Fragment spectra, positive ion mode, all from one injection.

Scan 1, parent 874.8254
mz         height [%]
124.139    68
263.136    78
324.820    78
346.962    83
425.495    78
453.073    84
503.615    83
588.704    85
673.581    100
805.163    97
Ion formula probably C56H108NO5+. This scan alone may not settle the call. Some main peaks are unassigned, so the spectrum may be mixed.

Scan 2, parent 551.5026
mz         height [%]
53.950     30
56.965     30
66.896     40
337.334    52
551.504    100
Likely inorganic or metal-containing ion. Confidence 0.65.

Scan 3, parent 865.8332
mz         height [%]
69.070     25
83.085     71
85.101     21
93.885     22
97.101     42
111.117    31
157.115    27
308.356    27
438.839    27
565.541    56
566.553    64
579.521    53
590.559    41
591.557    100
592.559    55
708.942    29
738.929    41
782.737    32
Ion formula probably C54H109N2O5+. Another ion of the same compound would help confirm this. Confidence 0.80.
Annotated peaks: 111.117 = C8H15+ | 97.101 = C7H13+ | 85.101 = C6H13+ | 83.085 = C6H11+ | 69.070 = C5H9+

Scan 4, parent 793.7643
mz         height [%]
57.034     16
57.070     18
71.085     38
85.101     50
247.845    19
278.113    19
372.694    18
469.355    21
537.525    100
C51H101O5+; most likely C51H100O5 as [M+H]+. No structure assigned. Confidence 0.74.
Annotated peaks: 537.525 = C35H69O3+ | 85.101 = C6H13+ | 71.085 = C5H11+ | 57.070 = C4H9+ | 57.034 = C3H5O+

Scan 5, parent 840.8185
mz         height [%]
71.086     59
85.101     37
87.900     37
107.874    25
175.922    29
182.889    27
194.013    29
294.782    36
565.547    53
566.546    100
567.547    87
Not annotated.

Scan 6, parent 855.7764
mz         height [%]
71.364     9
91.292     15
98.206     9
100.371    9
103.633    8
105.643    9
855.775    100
Ion formula probably C54H104NaO5+. Another ion of the same compound would help confirm this.

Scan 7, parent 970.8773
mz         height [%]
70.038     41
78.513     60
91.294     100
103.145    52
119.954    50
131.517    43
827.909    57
Ion formula probably C62H116NO6+. Some main peaks are unassigned, so the spectrum may be mixed.

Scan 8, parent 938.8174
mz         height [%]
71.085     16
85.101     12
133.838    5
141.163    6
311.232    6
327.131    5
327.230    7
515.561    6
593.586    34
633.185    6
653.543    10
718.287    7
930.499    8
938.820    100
Ion formula probably C60H108NO6+.
Annotated peaks: 938.820 = C60H108NO6+ precursor | 593.586 = C39H77O3+ | 327.230 = C22H31O2+ | 141.163 = C10H21+ | 85.101 = C6H13+ | 71.085 = C5H11+

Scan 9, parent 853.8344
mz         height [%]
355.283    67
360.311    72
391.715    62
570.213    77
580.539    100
Ion formula probably C53H109N2O5+. Another ion of the same compound would help confirm this. Confidence 0.88.
Annotated peaks: 360.311 = C20H42NO4+ | 355.283 = C21H39O4+

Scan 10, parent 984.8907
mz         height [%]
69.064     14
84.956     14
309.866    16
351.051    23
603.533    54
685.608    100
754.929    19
Ion formula probably C63H118NO6+. Confidence 0.55.
Annotated peaks: 685.608 = C45H81O4+ | 603.533 = C39H71O4+

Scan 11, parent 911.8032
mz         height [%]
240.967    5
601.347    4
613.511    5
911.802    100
The ion is C57H108NaO6+. Another ion of the same compound would help confirm this.

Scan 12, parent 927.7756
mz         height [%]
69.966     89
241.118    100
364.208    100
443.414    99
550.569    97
The ion is C57H108KO6+. Another ion of the same compound would help confirm this. Some main peaks are unassigned, so the spectrum may be mixed.

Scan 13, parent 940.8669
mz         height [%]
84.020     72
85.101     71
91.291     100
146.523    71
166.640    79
Ion formula probably C61H114NO5+. Another ion of the same compound would help confirm this. Some main peaks are unassigned, so the spectrum may be mixed.

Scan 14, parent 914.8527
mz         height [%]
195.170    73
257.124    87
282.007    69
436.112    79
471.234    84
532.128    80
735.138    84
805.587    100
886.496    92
Ion formula probably C59H112NO5+. Another ion of the same compound would help confirm this. Some main peaks are unassigned, so the spectrum may be mixed.

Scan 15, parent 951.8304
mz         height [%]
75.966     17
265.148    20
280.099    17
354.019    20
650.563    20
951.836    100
Ion formula probably C60H112NaO6+. Another ion of the same compound would help confirm this.

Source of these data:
Source: Homo sapiens
Instrument: Thermo Q Exactive Orbitrap
Genotype: empty vector control
Strain: CWR22res
Material: prostate cancer cells
Extract: butanol-methanol 1:1
Sample metadata: condition: CWR22res_EV; chromatography: Reversed phase; Acquity CSH C18 (100 x 2.1mm, 1.7um)
Data set: THEM6-mediated lipid remodelling sustains stress resistance in cancer (Part 3)
Accession: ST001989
